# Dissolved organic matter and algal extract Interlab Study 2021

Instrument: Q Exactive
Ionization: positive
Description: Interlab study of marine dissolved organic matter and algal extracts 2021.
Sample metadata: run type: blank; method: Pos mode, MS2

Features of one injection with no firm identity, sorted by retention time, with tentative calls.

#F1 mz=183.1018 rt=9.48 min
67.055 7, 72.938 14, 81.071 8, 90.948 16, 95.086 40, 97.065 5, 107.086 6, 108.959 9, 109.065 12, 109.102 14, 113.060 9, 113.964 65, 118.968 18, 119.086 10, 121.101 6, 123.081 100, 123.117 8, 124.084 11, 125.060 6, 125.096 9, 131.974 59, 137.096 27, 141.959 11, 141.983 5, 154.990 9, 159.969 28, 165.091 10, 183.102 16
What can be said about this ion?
Likely formula C10H14O3 ([M+H]+, ion C10H15O3+).

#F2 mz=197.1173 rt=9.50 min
69.071 12 "C5H9+ (C6H8O3 lost)", 72.938 20, 81.071 16 "C6H9+ (C5H8O3 lost)", 90.948 26, 91.055 29 "C7H7+ (C4H10O3 lost)", 95.086 41 "C7H11+ (C4H6O3 lost)", 97.065 19 "C6H9O+ (C5H8O2 lost)", 108.959 13, 109.065 14 "C7H9O+ (C4H8O2 lost)", 109.102 34 "C8H13+ (C3H4O3 lost)", 111.081 10 "C7H11O+ (C4H6O2 lost)", 113.060 10 "C6H9O2+ (C5H8O lost)", 113.964 100, 115.964 32, 119.086 18 "C9H11+ (C2H6O3 lost)", 121.101 19, 123.081 64, 123.117 10, 131.974 88, 132.976 14, 133.975 22, 137.096 56, 139.075 36 "C8H11O2+ (C3H6O lost)", 139.112 11 "C9H15O+ (C2H2O2 lost)", 151.112 10 "C10H15O+ (CH2O2 lost)", 154.990 16, 179.107 24 "C11H15O2+ (H2O lost)", 197.117 19 "precursor"
Annotation?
Ion formula C11H17O3+; adduct and structure open.

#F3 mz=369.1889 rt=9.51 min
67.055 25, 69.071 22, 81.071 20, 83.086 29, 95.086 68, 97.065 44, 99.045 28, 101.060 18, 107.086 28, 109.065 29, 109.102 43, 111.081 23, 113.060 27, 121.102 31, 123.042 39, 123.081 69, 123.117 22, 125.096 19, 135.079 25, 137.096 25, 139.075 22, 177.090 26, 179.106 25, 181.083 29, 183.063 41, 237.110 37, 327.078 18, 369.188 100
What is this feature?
Ranked ion formulas (unconfirmed): C17H30NaO7+ (score 0.13, explains 100%). Low-mass fragments fit 83.086 C6H11+, 81.071 C6H9+, 69.071 C5H9+, 67.055 C5H7+.

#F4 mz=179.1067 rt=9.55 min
67.055 4 "C5H7+ (C6H8O2 lost)", 81.071 6 "C6H9+ (C5H6O2 lost)", 91.055 5 "C7H7+ (C4H8O2 lost)", 93.070 8 "C7H9+ (C4H6O2 lost)", 95.086 17 "C7H11+ (C4H4O2 lost)", 105.070 7 "C8H9+ (C3H6O2 lost)", 107.086 7 "C8H11+ (C3H4O2 lost)", 109.065 8 "C7H9O+ (C4H6O lost)", 109.102 12 "C8H13+ (C3H2O2 lost)", 113.964 5, 119.086 13 "C9H11+ (C2H4O2 lost)", 121.065 12 "C8H9O+ (C3H6O lost)", 121.102 24, 123.081 8, 123.117 6, 133.101 18 "C10H13+ (CH2O2 lost)", 135.080 5 "C9H11O+ (C2H4O lost)", 136.089 10, 137.060 5 "C8H9O2+ (C3H6 lost)", 137.096 100, 137.132 4, 138.101 5, 151.112 7 "C10H15O+ (CO lost)", 155.975 8, 161.096 23 "C11H13O+ (H2O lost)", 161.133 6, 162.127 8, 179.107 88 "precursor"
Best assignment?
Likely formula C11H14O2 ([M+H]+, ion C11H15O2+). Likely class: Organooxygen compounds.
Ranked candidates for C11H14O2 [M+H]+: 3-acetyl-2,4,4-trimethylcyclohexa-2,5-dien-1-one, CC(=O)C1=C(C)C(=O)C=CC1(C)C, p=16% | 2,6-dimethyl-6-(2-oxopropyl)cyclohexa-2,4-dien-1-one, CC(=O)CC1(C)C=CC=C(C)C1=O, p=10% | 5-acetyl-4,6,6-trimethylcyclohexa-2,4-dien-1-one, CC(=O)C1=C(C)C=CC(=O)C1(C)C, p=7% | not listed, p=67%

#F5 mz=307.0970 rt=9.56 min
69.071 6, 81.071 6, 93.071 5 "C7H9+", 95.086 10, 97.065 5, 107.086 7, 109.065 7 "C7H9O+ (C12H6O3 lost)", 109.102 11, 111.044 7 "C6H7O2+ (C13H8O2 lost)", 111.081 4, 113.060 6, 119.086 5, 121.029 100 "C7H5O2+ (C12H10O2 lost)", 121.101 11, 122.032 4, 123.081 18, 123.117 6, 125.096 4, 133.101 5, 135.080 4, 137.096 11, 149.096 4, 163.111 5, 177.127 4, 179.107 7, 213.055 33 "C13H9O3+ (C6H6O lost)", 249.148 4, 307.096 64 "precursor"
What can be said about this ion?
Likely formula C19H14O4 ([M+H]+, ion C19H15O4+). This scan alone may not settle the call.
Ranked candidates for C19H14O4 [M+H]+: O=C(c1ccc(O)cc1)c1ccc(O)cc1-c1ccc(O)cc1, p=9% | [4-(4-hydroxyphenoxy)phenyl]-(4-hydroxyphenyl)methanone, O=C(c1ccc(O)cc1)c1ccc(Oc2ccc(O)cc2)cc1, p=4% | not listed, p=87%

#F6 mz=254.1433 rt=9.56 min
57.071 7 "C4H9+ (C7H11N5S lost)", 67.055 9 "C5H7+ (C6H13N5S lost)", 69.071 14 "C5H9+ (C6H11N5S lost)", 81.071 11 "C6H9+ (C5H11N5S lost)", 83.086 13 "C6H11+ (C5H9N5S lost)", 93.070 7 "C7H9+ (C4H11N5S lost)", 95.086 22 "C7H11+ (C4H9N5S lost)", 97.065 9, 97.102 7 "C7H13+ (C4H7N5S lost)", 107.086 13 "C8H11+ (C3H9N5S lost)", 109.065 7, 109.102 23 "C8H13+ (C3H7N5S lost)", 111.045 8, 111.081 9, 113.060 9, 119.086 8, 121.101 12, 123.081 15, 125.096 7, 135.081 6, 135.117 9, 137.096 11, 149.132 10, 159.117 7, 177.127 6, 195.102 8, 198.081 100 "C7H12N5S+ (C4H8 lost)", 254.143 62 "precursor"
Which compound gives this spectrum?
Likely Irgarol, CSc1nc(NC2CC2)nc(NC(C)(C)C)n1 (C11H19N5S, [M+H]+). This scan alone may not settle the call.
Ranked candidates for C11H19N5S [M+H]+: Irgarol, CSc1nc(NC2CC2)nc(NC(C)(C)C)n1, p=90% | not listed, p=10%

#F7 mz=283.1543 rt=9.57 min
67.055 21 "C5H7+", 69.071 44 "C5H9+", 81.071 29 "C6H9+", 83.086 34 "C6H11+", 89.060 41 "C4H9O2+ (C11H14O3 lost)", 93.071 24 "C7H9+ (C8H14O5 lost)", 95.050 23 "C6H7O+ (C9H16O4 lost)", 95.086 67 "C7H11+ (C8H12O5 lost)", 97.065 55 "C6H9O+ (C9H14O4 lost)", 107.086 25 "C8H11+ (C7H12O5 lost)", 109.065 37 "C7H9O+ (C8H14O4 lost)", 109.102 78 "C8H13+ (C7H10O5 lost)", 111.045 24 "C6H7O2+ (C9H16O3 lost)", 111.081 52 "C7H11O+ (C8H12O4 lost)", 113.060 45 "C6H9O2+ (C9H14O3 lost)", 119.086 22 "C9H11+ (C6H12O5 lost)", 121.102 32, 123.081 100, 123.117 22, 125.096 22, 137.096 62, 139.076 27 "C8H11O2+ (C7H12O3 lost)", 177.128 23 "C12H17O+ (C3H6O4 lost)", 219.174 24, 237.186 25, 247.169 52, 265.180 33, 283.156 23 "precursor"
Best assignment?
Likely formula C15H22O5 ([M+H]+, ion C15H23O5+).
Ranked candidates for C15H22O5 [M+H]+: artemisinin, CC1CCC2C(C)C(=O)OC3OC4(C)CCC1C32OO4, p=29% | CC(C=CC1(O)C2(C)COC1(C)CC(O)C2)=CC(=O)O, p=9% | CC1CCC23OOC(C)(O2)C2OC3(C1)C(C)C(=O)C2C, p=5% | not listed, p=57%

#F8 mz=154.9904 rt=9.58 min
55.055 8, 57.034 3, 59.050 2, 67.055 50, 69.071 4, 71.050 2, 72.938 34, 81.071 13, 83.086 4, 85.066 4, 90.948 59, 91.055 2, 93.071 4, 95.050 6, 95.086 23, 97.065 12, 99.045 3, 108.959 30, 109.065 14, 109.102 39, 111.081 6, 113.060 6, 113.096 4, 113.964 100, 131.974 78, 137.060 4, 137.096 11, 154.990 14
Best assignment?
Probably not a sample metabolite as such: iron adduct ion, FeC4H7N2O+.
